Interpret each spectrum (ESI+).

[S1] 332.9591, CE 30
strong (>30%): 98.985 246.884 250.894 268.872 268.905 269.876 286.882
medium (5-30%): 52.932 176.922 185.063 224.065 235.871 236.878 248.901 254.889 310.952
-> Likely inorganic or metal-containing ion. Estimated probability 0.80. Elutes at 11.7 min.

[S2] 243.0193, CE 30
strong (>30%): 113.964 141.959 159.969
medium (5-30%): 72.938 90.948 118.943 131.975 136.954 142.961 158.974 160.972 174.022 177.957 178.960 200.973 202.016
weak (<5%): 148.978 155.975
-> Likely inorganic or metal-containing ion. Estimated probability 0.80. Elutes at 11.7 min.

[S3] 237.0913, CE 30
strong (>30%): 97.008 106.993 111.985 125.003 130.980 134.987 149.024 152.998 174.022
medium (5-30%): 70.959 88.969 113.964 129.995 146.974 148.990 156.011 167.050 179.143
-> No annotation. The spectrum may be mixed. Elutes at 11.3 min.

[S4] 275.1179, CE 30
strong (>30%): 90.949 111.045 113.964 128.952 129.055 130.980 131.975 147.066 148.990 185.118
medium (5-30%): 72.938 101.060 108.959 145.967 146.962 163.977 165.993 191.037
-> Probably not a sample metabolite as such: iron adduct ion, FeC11H25NO3+. Estimated probability 0.91. Elutes at 11.7 min.

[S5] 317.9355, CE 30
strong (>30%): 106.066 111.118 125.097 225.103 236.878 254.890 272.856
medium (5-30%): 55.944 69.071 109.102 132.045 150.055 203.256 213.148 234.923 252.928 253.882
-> Not annotated. The spectrum may be mixed. Elutes at 11.6 min.

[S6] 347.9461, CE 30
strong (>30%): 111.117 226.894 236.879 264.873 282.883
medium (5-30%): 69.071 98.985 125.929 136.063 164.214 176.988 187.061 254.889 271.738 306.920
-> Likely inorganic or metal-containing ion. Estimated probability 0.80. Elutes at 11.9 min.

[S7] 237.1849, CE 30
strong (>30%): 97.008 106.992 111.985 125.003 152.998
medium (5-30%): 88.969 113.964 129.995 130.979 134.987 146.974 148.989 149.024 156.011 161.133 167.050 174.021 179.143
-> Ion formula probably C15H25O2+. The call may need more than this one scan. Some main peaks are unassigned, so the spectrum may be mixed. The spectrum may be mixed. Elutes at 11.4 min.

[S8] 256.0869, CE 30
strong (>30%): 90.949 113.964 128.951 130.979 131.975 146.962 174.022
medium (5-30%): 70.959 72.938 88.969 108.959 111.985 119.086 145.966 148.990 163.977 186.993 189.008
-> Probably not a sample metabolite as such: iron adduct ion, FeC10H20N2O2+. Estimated probability 0.95. Elutes at 11.4 min.

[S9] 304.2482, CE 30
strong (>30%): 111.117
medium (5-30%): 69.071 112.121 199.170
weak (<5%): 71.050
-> [M+NH4]+ of C16H30O4, probably 2,2,4-Trimethyl-1,3-pentadienol diisobutyrate, CC(C)C(=O)OCC(C)(C)C(OC(=O)C(C)C)C(C)C. Likely class: Carboxylic acids and derivatives. Estimated probability 0.87. Elutes at 12.2 min.
Assigned peaks: 69.071 = C5H9+; 111.117 = C8H15+ (C8H19NO4 lost); 199.170 = C12H23O2+ (C4H11NO2 lost)
Ranked candidates for C16H30O4 [M+NH4]+: 2,2,4-Trimethyl-1,3-pentadienol diisobutyrate, CC(C)C(=O)OCC(C)(C)C(OC(=O)C(C)C)C(C)C: 0.87; (3-butanoyloxy-2,2,4-trimethylpentyl) butanoate, CCCC(=O)OCC(C)(C)C(OC(=O)CCC)C(C)C: 0.04; other: 0.09

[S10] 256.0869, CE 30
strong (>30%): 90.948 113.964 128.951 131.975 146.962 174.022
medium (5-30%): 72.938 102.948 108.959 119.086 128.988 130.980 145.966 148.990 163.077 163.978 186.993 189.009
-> Probably not a sample metabolite as such: iron adduct ion, FeC10H20N2O2+. Estimated probability 0.95. Elutes at 12.3 min.

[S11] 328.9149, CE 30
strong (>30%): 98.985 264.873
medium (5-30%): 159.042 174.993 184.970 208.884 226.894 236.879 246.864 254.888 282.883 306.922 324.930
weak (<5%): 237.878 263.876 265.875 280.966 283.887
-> Likely inorganic or metal-containing ion. Estimated probability 0.80. The spectrum may be mixed. Elutes at 11.4 min.

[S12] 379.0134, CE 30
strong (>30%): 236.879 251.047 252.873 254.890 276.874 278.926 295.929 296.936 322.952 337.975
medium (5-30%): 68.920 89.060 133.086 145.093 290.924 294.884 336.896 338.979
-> Likely inorganic or metal-containing ion. Estimated probability 0.80. Elutes at 12.1 min.

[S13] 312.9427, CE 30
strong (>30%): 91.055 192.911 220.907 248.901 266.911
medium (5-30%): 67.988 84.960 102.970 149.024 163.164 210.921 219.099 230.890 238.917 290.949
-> Likely inorganic or metal-containing ion. Estimated probability 0.80. Elutes at 11.7 min.

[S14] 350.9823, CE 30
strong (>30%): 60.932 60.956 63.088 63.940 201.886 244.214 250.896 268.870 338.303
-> Likely inorganic or metal-containing ion. Estimated probability 0.65. Elutes at 11.5 min.

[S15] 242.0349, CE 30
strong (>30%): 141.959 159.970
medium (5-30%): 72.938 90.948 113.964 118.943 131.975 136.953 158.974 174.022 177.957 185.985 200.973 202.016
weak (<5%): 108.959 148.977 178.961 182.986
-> Likely inorganic or metal-containing ion. Estimated probability 0.80. Elutes at 11.4 min.

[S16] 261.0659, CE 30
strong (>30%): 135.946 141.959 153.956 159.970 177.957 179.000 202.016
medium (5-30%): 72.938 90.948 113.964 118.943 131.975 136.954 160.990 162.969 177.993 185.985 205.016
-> Probably not a sample metabolite as such: iron adduct ion, FeC9H19NO4+. Estimated probability 0.83. Elutes at 11.0 min.

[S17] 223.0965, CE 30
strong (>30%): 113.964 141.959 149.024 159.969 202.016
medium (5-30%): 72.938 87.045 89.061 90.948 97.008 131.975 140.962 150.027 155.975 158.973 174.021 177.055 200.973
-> Ion formula probably C12H15O4+. The call may need more than this one scan. Some main peaks are unassigned, so the spectrum may be mixed. Elutes at 11.9 min.

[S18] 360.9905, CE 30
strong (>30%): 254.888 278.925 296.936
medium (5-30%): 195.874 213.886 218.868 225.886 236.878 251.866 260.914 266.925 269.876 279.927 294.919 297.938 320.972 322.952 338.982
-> Likely inorganic or metal-containing ion. Estimated probability 0.80. Elutes at 11.8 min.

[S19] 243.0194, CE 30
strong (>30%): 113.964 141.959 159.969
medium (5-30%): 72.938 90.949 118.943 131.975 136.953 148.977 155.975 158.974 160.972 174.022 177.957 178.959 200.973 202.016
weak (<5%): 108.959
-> Likely inorganic or metal-containing ion. Estimated probability 0.80. Elutes at 11.1 min.

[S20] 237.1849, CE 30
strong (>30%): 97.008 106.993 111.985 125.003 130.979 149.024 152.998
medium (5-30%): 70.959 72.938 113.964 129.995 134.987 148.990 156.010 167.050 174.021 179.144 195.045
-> Ion formula probably C15H25O2+. The call may need more than this one scan. Some main peaks are unassigned, so the spectrum may be mixed. The spectrum may be mixed. Elutes at 12.2 min.

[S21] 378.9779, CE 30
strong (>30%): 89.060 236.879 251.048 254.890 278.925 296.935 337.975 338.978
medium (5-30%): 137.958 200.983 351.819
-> Likely inorganic or metal-containing ion. Estimated probability 0.80. The spectrum may be mixed. Elutes at 11.6 min.

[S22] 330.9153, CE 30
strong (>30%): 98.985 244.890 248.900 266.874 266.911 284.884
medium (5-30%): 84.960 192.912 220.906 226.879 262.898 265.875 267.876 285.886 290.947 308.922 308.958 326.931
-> Likely inorganic or metal-containing ion. Estimated probability 0.80. Elutes at 11.5 min.

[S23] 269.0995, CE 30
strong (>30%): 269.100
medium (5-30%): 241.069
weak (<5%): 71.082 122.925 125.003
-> Ion formula probably C11H18NaO6+. Estimated probability 0.68. Elutes at 12.3 min.
Assigned peaks: 241.069 = C9H14NaO6+ (C2H4 lost); 269.100 = C11H18NaO6+ (precursor)

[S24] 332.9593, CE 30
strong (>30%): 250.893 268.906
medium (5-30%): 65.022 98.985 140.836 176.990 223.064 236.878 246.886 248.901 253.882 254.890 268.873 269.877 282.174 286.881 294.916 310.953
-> Likely inorganic or metal-containing ion. Estimated probability 0.80. Elutes at 12.5 min.

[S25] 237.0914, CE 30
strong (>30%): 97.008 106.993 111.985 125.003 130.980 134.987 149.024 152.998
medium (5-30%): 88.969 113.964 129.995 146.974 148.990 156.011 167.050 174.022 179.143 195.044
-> Unknown. The spectrum may be mixed. Elutes at 12.4 min.

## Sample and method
Source given for the study: Reticulitermes speratus
Mass spectrometer: Q Exactive
Sample: organism: Reticulitermes speratus; tissue: King food; isolate: KF_MT548
